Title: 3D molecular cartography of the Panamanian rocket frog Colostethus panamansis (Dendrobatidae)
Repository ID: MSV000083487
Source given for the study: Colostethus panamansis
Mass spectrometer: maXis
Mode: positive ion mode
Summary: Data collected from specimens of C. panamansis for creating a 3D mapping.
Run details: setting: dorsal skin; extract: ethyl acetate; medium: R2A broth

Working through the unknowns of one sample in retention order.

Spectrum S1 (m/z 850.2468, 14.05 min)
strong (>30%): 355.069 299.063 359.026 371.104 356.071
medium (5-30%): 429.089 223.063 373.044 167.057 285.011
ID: Reads as siloxane background ion. Confidence 0.95.

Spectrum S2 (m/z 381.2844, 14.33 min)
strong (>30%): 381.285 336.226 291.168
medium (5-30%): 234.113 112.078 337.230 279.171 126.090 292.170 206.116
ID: C20H37N4O3+; most likely C20H36N4O3 as [M+H]+. No structure assigned. Confidence 0.83.
Peaks: 381.285 precursor | 336.226 C18H30N3O3+ (C2H7N lost) | 279.171 C15H23N2O3+

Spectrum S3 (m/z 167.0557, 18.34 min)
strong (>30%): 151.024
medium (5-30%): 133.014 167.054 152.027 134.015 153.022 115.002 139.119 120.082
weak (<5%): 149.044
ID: Tentative formulas, best first: C6H7N4O2+, score 0.18. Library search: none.

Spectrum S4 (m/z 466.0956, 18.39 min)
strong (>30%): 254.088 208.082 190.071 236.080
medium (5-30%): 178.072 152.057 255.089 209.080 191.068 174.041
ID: C14H21N5O11P+; most likely C14H20N5O11P as [M+H]+. No structure assigned. Class: Purine nucleotides. Confidence 0.83.
Candidates for C14H20N5O11P [M+H]+, with the chance of each: O=C(O)C(CCO)Nc1nc2c(ncn2C2OC(COP(=O)(O)O)C(O)C2O)c(=O)[nH]1, p=13% | CC(Nc1nc2c(ncn2C2OC(COP(=O)(O)O)C(O)C2O)c(=O)[nH]1)C(O)C(=O)O (in silico), p=7% | something else, p=80%

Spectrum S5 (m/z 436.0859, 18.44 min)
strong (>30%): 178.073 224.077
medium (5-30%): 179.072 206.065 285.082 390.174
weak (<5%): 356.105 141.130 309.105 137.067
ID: Likely CC(Nc1nc2c(ncn2C2OC(COP(=O)(O)O)C(O)C2O)c(=O)[nH]1)C(=O)O (C13H18N5O10P, [M+H]+). Class: Purine nucleotides. Confidence 0.75.
Candidates for C13H18N5O10P [M+H]+, with the chance of each: CC(Nc1nc2c(ncn2C2OC(COP(=O)(O)O)C(O)C2O)c(=O)[nH]1)C(=O)O, p=75% | something else, p=25%

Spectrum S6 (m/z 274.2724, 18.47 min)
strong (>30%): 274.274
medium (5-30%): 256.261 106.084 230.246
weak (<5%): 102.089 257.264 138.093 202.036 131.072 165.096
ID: Ion formula C16H36NO2+; adduct and structure open. A better scan would help confirm this.

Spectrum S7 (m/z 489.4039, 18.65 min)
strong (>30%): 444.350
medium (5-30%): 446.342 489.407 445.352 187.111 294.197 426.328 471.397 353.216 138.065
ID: Mass differences fit H2O to 471.397. Tentative formulas, best first: C30H53N2O3+, score 0.81. If right, neutral C30H52N2O3, [M+H]+. Under C30H53N2O3+: peaks explained: 471.397 C30H51N2O2+, 444.350 C28H46NO3+, 187.111 C13H15O+. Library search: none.

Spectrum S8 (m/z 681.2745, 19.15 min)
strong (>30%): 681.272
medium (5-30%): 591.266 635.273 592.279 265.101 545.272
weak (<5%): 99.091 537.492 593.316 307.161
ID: Mass differences fit CH2O2 to 635.273. Fragments with one fitting formula: 99.091 C5H11N2+. No formula scored well. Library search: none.

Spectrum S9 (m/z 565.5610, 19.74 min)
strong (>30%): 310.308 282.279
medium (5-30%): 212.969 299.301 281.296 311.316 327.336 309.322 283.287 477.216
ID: Tentatively N-[2-(hexadecanoylamino)ethyl]octadecanamide, CCCCCCCCCCCCCCCCCC(=O)NCCNC(=O)CCCCCCCCCCCCCCC or a related isomer (C36H72N2O2, [M+H]+). Confidence 0.52.
Candidates for C36H72N2O2 [M+H]+, with the chance of each: N-[2-(hexadecanoylamino)ethyl]octadecanamide, CCCCCCCCCCCCCCCCCC(=O)NCCNC(=O)CCCCCCCCCCCCCCC, p=41% | something else, p=59%
Peaks: 327.336 C20H43N2O+ | 310.308 C20H40NO+ | 282.279 C18H36NO+ | 281.296 C18H37N2+

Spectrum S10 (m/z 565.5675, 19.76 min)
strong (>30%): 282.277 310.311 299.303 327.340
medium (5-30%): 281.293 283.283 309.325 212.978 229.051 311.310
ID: Tentatively N-[2-(hexadecanoylamino)ethyl]octadecanamide, CCCCCCCCCCCCCCCCCC(=O)NCCNC(=O)CCCCCCCCCCCCCCC or a related isomer (C36H72N2O2, [M+H]+). Confidence 0.52.
Candidates for C36H72N2O2 [M+H]+, with the chance of each: N-[2-(hexadecanoylamino)ethyl]octadecanamide, CCCCCCCCCCCCCCCCCC(=O)NCCNC(=O)CCCCCCCCCCCCCCC, p=41% | something else, p=59%
Peaks: 327.340 C20H43N2O+ | 310.311 C20H40NO+ | 309.325 C20H41N2+ | 299.303 C18H39N2O+ | 282.277 C18H36NO+ | 281.293 C18H37N2+

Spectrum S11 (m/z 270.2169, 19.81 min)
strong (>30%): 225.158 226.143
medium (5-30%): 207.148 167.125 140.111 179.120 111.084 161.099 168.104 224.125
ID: Mass differences fit C2H7N to 225.158. No formula scored well. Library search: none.

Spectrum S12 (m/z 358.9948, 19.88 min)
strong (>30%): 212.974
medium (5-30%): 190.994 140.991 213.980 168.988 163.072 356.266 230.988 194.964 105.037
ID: Reads as inorganic or metal-containing ion. A better scan would help confirm this. Confidence 0.66.

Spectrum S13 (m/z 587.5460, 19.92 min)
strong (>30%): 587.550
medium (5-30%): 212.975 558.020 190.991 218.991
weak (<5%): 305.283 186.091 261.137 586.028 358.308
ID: Ion formula C36H72N2NaO2+; adduct and structure open. Another ion of the same compound would help confirm this.

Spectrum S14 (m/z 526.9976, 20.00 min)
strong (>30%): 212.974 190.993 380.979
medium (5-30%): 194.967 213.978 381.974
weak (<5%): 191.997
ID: Reads as inorganic or metal-containing ion. A better scan would help confirm this. Confidence 0.78.

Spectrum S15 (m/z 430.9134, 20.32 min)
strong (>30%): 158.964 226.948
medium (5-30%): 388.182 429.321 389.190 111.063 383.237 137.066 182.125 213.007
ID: Reads as inorganic or metal-containing ion. Confidence 0.80.
